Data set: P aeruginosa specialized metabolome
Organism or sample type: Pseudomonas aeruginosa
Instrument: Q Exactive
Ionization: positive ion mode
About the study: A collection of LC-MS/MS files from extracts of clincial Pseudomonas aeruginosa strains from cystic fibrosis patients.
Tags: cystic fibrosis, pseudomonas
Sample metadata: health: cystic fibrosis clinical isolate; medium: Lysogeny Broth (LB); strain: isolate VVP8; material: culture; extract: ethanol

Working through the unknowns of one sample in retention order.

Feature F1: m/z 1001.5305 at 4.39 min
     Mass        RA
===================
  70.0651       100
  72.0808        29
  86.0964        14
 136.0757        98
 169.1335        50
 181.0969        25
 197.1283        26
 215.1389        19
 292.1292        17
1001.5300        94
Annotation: Likely CC(C)CC(NC(=O)C(NC(=O)C1CCCN1C(=O)C(CCC(=O)O)NC(=O)C(CCC(N)=O)NC(=O)C(N)Cc1ccc(O)cc1)C(C)C)C(=O)NCC(=O)N1CCCC1C(=O)NC(C(=O)O)C(C)C or a close isomer (C47H72N10O14, [M+H]+). Class: Carboxylic acids and derivatives.
Peaks:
  70.0651 = C4H8N+
  72.0808 = C4H10N+
  86.0964 = C5H12N+
  136.0757 = C8H10NO+
  169.1335 = C9H17N2O+
  181.0969 = C9H13N2O2+
  197.1283 = C10H17N2O2+
  215.1389 = C10H19N2O3+
  292.1292 = C14H18N3O4+
  1001.5300 = C47H73N10O14+ precursor
Structure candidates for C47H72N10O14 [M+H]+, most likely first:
  CC(C)CC(NC(=O)C(NC(=O)C1CCCN1C(=O)C(CCC(=O)O)NC(=O)C(CCC(N)=O)NC(=O)C(N)Cc1ccc(O)cc1)C(C)C)C(=O)NCC(=O)N1CCCC1C(=O)NC(C(=O)O)C(C)C: 0.74
  something else: 0.26

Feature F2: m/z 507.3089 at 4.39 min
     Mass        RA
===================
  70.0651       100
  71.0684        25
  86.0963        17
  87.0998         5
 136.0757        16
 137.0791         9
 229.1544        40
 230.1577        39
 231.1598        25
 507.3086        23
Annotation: Tentatively CCC(C)C(NC(=O)C1CCCN1C(=O)C(NC(=O)C(N)Cc1ccc(O)cc1)C(C)CC)C(=O)O or a related isomer (C26H40N4O6, [M+H]+). What was isolated is the M+2 isotope of that ion.

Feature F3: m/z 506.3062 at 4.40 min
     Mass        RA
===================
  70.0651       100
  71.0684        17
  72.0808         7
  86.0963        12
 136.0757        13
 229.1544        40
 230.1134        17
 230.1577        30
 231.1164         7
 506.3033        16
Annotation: Tentatively CCC(C)C(NC(=O)C1CCCN1C(=O)C(NC(=O)C(N)Cc1ccc(O)cc1)C(C)CC)C(=O)O or a related isomer (C26H40N4O6, [M+H]+). What was isolated is the M+1 isotope of that ion.
